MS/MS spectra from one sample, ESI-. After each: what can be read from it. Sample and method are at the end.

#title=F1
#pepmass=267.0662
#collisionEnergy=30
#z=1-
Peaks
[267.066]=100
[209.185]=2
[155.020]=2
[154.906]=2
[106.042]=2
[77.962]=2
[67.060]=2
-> Best ion formula, uncertain: C16H11O4-. Elutes at 4.4 min.

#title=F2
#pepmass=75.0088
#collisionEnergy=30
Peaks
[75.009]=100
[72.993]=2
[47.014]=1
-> Composition C2H3O3-; not identified further. Possibly formed in the source. Elutes at 4.4 min.

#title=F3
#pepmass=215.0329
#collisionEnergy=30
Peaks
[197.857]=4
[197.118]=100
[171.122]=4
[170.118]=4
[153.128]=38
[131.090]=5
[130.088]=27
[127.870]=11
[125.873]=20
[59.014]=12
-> Best ion formula, uncertain: C6H12ClO6-. Another ion of the same compound would help confirm this. Much of the strong signal is not assigned to this ion. The spectrum may be mixed. Elutes at 4.4 min.

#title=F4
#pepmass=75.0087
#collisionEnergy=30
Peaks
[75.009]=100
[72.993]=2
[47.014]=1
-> Composition C2H3O3-; not identified further. Possibly formed in the source. Elutes at 4.5 min.

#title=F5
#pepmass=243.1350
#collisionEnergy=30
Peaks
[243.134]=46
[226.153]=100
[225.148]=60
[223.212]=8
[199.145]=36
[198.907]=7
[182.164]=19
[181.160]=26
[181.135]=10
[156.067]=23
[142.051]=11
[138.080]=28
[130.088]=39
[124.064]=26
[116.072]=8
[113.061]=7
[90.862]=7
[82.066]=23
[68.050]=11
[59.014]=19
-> Best ion formula, uncertain: C11H19N2O4-. The spectrum may be mixed. Elutes at 4.5 min.
Fragment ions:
59.014 = C2H3O2-
68.050 = C4H6N-
82.066 = C5H8N-
113.061 = C6H9O2-
116.072 = C5H10NO2-
124.064 = C6H8N2O-•
130.088 = C6H12NO2-
138.080 = C7H10N2O-•
142.051 = C6H8NO3-
156.067 = C7H10NO3- (C4H9NO lost)
181.135 = C10H17N2O- (CH2O3 lost)
199.145 = C10H19N2O2- (CO2 lost)
243.134 = precursor
Possible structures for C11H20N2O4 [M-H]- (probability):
CC(C)CC(NC(=O)C(N=O)C(C)C)C(=O)O (23%)
CC(C)CC(=NO)C(=O)NC(C(=O)O)C(C)C (in silico) (5%)
CCC(C)C(NC(=O)C(N=O)C(C)C)C(=O)O (3%)
hydroxyprolyl-l-leucine, CC(C)CC(NC(=O)C1CC(O)CN1)C(=O)O (3%)
not listed (66%)

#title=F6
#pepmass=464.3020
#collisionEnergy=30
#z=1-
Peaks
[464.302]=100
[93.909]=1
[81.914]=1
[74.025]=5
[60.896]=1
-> Ion C26H42NO6-, likely [M-H]- of C26H43NO6; structure open. Class: Steroids and steroid derivatives. Elutes at 4.5 min.
Fragment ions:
74.025 = C2H4NO2-
464.302 = precursor
Possible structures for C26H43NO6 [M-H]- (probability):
CC(CCC(=O)NCC(=O)O)C1CCC2C3CC(O)C4C(O)CCCC4(C)C3CC(O)C12C (27%)
CC(CCC(=O)NCC(=O)O)C1CCC2C3CC(O)C4CC(O)CCC4(C)C3CC(O)C12C (11%)
CC(CCC(=O)NCC(=O)O)C1CCC2C3C(O)CC4CC(O)CCC4(C)C3CC(C)C12O (8%)
glycohyocholic acid, CC(CCC(=O)NCC(=O)O)C1CCC2C3C(O)C(O)C4CC(O)CCC4(C)C3CCC12C (7%)
CC(CCC(=O)NCC(=O)O)C1CCC2C3(O)CCC4CC(O)CCC4(C)C3CC(O)C12C (4%)
not listed (43%)

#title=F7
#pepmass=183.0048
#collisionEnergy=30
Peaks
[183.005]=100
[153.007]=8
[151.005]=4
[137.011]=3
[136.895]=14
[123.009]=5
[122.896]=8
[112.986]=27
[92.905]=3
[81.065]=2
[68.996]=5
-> Composition C6H3N2O5-; not identified further. Elutes at 4.5 min.

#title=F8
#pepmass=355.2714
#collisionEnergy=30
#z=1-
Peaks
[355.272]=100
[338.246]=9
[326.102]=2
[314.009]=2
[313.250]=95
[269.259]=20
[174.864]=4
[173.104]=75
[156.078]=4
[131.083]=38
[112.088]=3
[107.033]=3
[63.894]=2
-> [M-H]- of C18H36N4O3; probably Arg-C12:0, CCCCCCCCCCCC(=O)NC(CCCNC(=N)N)C(=O)O or a near isomer. Class: Carboxylic acids and derivatives. Elutes at 4.5 min.
Fragment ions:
131.083 = C5H11N2O2-
156.078 = C6H10N3O2-
173.104 = C6H13N4O2-
269.259 = C16H33N2O- (C2H2N2O2 lost)
313.250 = C17H33N2O3- (CH2N2 lost)
338.246 = C18H32N3O3- (NH3 lost)
355.272 = precursor
Possible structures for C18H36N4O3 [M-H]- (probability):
Arg-C12:0, CCCCCCCCCCCC(=O)NC(CCCNC(=N)N)C(=O)O (79%)
not listed (21%)

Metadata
Organism: Lacticaseibacillus casei
Mass spectrometer: Thermo Orbitrap Exploris 120
Material: bacterial cells
Dose: 1.5 mM
Method: negative ion mode, reversed phase
Genotype: wild type
Time: 2 hours
Medium: MRS
Treatment: hydrogen peroxide oxidative stress
Title: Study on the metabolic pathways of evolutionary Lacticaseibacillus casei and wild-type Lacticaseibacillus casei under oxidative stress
